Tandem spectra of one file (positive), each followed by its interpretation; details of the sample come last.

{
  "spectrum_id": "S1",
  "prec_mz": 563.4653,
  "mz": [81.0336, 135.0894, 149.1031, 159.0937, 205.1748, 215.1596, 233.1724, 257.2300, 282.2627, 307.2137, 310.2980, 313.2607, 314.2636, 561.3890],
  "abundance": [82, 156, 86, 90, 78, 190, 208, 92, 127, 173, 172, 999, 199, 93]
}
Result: Fragments with one fitting formula: 81.0336 C5H5O+. Eluted at 532 s.

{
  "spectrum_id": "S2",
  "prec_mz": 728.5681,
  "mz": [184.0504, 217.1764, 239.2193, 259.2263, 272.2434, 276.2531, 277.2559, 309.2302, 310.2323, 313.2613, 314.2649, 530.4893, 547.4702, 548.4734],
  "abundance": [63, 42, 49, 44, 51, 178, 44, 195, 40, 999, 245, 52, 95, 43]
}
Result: A weak lead: HexCer 35:2;O3, C41H77NO9, [M+H]+. Eluted at 557 s.
Annotated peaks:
- 547.4702 = C35H63O4+
- 309.2302 = C18H31NO3+•
- 276.2531 = C15H34NO3+
- 259.2263 = C15H31O3+

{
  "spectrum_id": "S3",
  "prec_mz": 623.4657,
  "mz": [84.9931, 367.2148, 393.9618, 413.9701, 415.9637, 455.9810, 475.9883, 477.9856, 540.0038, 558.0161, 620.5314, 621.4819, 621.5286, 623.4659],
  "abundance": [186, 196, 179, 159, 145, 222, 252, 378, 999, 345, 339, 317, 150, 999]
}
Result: Not annotated. Eluted at 629 s.

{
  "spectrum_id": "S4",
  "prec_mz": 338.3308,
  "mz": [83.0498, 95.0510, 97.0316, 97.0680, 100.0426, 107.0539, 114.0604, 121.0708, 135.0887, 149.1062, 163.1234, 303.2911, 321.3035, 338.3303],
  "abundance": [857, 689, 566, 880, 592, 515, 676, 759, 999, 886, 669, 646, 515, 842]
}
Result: Mass differences fit NH3 to 321.3035. Eluted at 523 s.

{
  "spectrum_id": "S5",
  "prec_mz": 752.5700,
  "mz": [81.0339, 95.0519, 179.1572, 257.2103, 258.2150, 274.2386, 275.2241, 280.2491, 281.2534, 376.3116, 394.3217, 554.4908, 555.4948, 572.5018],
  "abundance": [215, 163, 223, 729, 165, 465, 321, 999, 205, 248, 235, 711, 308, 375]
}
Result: Ion formula probably C43H78NO9+. Another ion of the same compound would help confirm this. Eluted at 561 s.
Annotated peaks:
- 394.3217 = C28H42O+•
- 376.3116 = C28H40+•
- 275.2241 = C18H29NO+•
- 274.2386 = C15H32NO3+
- 257.2103 = C15H29O3+
- 81.0339 = C5H5O+

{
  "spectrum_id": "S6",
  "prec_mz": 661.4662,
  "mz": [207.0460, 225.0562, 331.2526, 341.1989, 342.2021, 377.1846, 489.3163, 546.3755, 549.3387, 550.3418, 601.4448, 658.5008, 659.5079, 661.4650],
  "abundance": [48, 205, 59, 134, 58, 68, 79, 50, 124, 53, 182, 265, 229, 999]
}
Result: Ion formula probably C37H66NaO8+. A better scan would help confirm this. Eluted at 617 s.

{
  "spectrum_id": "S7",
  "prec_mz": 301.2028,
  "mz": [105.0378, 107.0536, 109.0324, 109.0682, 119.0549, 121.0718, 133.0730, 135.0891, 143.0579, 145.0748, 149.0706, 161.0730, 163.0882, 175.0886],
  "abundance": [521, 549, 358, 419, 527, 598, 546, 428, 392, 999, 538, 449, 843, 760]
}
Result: No annotation. Eluted at 529 s.

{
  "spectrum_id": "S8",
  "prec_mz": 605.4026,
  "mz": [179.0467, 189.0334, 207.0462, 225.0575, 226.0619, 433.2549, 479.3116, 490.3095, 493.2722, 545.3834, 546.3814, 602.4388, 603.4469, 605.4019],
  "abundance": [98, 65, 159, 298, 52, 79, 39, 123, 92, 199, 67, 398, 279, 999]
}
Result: Not annotated. Eluted at 563 s.

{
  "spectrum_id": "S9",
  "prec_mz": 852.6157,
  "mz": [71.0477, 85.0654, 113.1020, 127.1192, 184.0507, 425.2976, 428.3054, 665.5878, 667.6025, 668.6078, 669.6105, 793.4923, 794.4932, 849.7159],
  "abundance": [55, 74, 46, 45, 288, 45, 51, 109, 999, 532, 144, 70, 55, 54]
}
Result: Ion formula probably C48H87NO9P+. Eluted at 521 s.
Annotated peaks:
- 668.6078 = C45H80O3+•
- 667.6025 = C45H79O3+
- 665.5878 = C45H77O3+
- 85.0654 = C5H9O+

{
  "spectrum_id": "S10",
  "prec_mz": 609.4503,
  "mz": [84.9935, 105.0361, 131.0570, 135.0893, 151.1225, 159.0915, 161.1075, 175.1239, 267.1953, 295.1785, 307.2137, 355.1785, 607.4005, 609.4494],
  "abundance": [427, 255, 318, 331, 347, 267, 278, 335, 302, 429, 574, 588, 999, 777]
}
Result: Fragments with one fitting formula: 161.1075 C10H13N2+, 151.1225 C9H15N2+. Eluted at 525 s.

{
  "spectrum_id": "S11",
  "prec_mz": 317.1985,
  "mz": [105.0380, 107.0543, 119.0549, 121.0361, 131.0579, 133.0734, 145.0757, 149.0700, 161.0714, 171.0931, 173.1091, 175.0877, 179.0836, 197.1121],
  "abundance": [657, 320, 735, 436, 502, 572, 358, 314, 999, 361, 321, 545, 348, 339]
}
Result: Fragments with one fitting formula: 145.0757 C9H9N2+. Eluted at 547 s.

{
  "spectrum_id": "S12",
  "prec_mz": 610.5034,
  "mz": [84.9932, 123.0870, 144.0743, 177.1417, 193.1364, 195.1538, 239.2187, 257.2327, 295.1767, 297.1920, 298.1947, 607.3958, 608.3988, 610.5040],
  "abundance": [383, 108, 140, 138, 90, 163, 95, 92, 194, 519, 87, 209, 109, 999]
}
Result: Unknown. Eluted at 539 s.

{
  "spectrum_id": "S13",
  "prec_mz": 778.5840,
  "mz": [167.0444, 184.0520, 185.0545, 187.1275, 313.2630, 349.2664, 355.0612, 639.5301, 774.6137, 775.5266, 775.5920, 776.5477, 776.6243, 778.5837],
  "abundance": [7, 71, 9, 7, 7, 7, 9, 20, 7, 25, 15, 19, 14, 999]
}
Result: Ion formula probably C43H81NNaO9+. Another ion of the same compound would help confirm this. Eluted at 594 s.

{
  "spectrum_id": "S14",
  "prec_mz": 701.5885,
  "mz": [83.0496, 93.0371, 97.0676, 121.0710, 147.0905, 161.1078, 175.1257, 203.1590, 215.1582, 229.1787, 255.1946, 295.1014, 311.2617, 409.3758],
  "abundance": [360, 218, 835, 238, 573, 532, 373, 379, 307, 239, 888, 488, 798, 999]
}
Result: Fragments with one fitting formula: 161.1078 C10H13N2+, 83.0496 C5H7O+. Eluted at 639 s.

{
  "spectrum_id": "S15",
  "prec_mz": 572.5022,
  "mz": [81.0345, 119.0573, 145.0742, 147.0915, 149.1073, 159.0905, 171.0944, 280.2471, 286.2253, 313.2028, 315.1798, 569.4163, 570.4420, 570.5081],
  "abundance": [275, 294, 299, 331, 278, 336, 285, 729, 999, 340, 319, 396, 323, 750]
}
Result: Fragments with one fitting formula: 149.1073 C9H13N2+. Eluted at 605 s.

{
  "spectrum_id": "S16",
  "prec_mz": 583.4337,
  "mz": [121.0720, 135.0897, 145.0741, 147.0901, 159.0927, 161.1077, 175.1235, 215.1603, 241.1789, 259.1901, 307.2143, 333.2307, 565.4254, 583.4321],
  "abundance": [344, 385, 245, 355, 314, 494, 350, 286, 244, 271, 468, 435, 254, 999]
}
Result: Fragments with one fitting formula: 161.1077 C10H13N2+. Eluted at 512 s.

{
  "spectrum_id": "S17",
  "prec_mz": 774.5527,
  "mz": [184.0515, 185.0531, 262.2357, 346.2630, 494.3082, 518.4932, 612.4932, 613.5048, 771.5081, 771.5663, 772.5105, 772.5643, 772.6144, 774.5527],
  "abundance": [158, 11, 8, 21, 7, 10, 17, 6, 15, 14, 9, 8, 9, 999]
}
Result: Likely the lipid HexCer 37:4;O3 (C43H77NO9, [M+Na]+). A better scan would help confirm this. Eluted at 561 s.
Annotated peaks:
- 774.5527 = precursor
- 518.4932 = C34H64NO2+
- 494.3082 = C25H45NNaO7+
- 184.0515 = C12H8O2+•

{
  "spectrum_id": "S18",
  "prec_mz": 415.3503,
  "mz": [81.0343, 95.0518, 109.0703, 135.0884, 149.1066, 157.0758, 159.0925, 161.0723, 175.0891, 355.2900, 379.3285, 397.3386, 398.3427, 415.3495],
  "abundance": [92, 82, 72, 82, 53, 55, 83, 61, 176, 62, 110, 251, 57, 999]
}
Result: Mass differences fit H2O to 397.3386, 2 H2O to 379.3285. Fragments with one fitting formula: 157.0758 C10H9N2+. Eluted at 518 s.

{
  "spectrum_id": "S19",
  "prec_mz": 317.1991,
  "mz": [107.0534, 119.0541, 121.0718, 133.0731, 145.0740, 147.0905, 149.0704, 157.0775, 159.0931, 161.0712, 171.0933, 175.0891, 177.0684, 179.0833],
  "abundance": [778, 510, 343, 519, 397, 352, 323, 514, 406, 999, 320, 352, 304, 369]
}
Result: No confident match or formula. Eluted at 575 s.

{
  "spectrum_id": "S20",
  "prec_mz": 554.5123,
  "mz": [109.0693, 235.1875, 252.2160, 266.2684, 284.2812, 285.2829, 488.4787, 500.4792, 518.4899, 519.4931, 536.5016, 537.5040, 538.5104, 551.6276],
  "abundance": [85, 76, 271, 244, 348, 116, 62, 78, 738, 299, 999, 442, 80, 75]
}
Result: Mass differences fit H2O to 536.5016, 2 H2O to 518.4899. Eluted at 612 s.

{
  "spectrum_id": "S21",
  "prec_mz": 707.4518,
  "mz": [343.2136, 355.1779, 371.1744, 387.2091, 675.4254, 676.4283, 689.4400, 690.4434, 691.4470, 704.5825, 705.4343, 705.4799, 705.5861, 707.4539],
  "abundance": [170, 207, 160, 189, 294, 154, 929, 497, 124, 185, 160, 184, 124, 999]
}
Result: Mass differences fit H2O to 689.4400, CH4O to 675.4254. Eluted at 531 s.

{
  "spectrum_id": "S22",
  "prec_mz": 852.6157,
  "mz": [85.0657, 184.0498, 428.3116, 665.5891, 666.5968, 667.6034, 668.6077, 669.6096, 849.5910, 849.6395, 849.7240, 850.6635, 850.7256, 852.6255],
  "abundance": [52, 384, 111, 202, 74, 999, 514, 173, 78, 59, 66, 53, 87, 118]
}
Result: Ion formula probably C48H87NO9P+. Eluted at 576 s.
Annotated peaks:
- 667.6034 = C45H79O3+
- 666.5968 = C41H81NO3P+
- 665.5891 = C45H77O3+
- 85.0657 = C5H9O+

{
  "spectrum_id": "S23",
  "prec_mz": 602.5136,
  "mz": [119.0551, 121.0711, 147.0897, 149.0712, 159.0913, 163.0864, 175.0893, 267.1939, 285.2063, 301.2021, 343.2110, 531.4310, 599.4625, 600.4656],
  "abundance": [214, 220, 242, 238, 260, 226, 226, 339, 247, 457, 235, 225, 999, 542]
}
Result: No annotation. Eluted at 607 s.

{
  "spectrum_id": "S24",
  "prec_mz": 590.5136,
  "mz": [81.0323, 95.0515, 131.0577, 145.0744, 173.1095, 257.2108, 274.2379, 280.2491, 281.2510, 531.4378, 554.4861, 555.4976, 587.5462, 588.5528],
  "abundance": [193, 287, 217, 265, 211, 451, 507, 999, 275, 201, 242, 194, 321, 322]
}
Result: Mass differences fit C3H9N to 531.4378. Eluted at 605 s.

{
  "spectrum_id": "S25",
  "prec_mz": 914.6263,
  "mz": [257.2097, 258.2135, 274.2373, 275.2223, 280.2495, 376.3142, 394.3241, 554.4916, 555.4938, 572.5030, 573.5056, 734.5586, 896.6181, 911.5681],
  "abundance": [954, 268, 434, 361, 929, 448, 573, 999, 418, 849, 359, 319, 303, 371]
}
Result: No confident match or formula. Eluted at 525 s.

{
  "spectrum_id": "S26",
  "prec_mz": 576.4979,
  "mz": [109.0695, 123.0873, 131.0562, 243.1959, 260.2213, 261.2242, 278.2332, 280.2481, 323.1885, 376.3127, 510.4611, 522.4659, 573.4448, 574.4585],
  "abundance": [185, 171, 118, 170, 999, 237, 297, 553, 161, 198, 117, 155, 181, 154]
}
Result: Mass differences fit 3 H2O to 522.4659. Eluted at 591 s.

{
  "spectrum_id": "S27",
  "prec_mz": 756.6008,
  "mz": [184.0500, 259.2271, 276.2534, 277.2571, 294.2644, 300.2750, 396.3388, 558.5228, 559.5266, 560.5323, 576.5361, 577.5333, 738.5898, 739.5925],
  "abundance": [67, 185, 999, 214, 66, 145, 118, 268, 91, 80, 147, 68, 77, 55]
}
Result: Ion formula probably C43H82NO9+. A better scan would help confirm this. Eluted at 594 s.
Annotated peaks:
- 738.5898 = C43H80NO8+ (H2O lost)
- 577.5333 = C41H69O+
- 576.5361 = C37H70NO3+
- 558.5228 = C37H68NO2+
- 396.3388 = C28H44O+•
- 276.2534 = C15H34NO3+
- 259.2271 = C15H31O3+

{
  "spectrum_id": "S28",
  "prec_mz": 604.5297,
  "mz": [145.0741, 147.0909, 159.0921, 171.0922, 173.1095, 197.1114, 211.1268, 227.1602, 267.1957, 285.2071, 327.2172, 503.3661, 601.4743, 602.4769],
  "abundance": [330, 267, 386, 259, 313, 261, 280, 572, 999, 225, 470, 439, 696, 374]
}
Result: Fragments with one fitting formula: 171.0922 C11H11N2+. Eluted at 597 s.

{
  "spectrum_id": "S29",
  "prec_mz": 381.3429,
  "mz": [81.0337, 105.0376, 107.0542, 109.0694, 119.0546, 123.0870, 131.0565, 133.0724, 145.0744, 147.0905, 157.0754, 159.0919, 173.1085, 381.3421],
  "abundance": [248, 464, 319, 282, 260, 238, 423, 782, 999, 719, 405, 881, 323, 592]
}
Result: Fragments with one fitting formula: 157.0754 C10H9N2+, 81.0337 C5H5O+. Eluted at 504 s.

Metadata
Organism or sample type: Sarcophyton glaucum
Instrument: maXis
Study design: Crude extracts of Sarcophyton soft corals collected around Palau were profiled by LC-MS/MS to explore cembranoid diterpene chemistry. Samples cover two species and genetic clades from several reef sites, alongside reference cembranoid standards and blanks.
Material: soft coral crude extract
Setting: Neco Channel
Extract: dichloromethane-methanol (1:1)
Latitude and longitude as deposited: 7.21 N, 134.38 E
Method: C18 reverse phase, ESI positive, maXis
Strain: S. glaucum clade D
Project: Sarcophyton coral samples from Palau
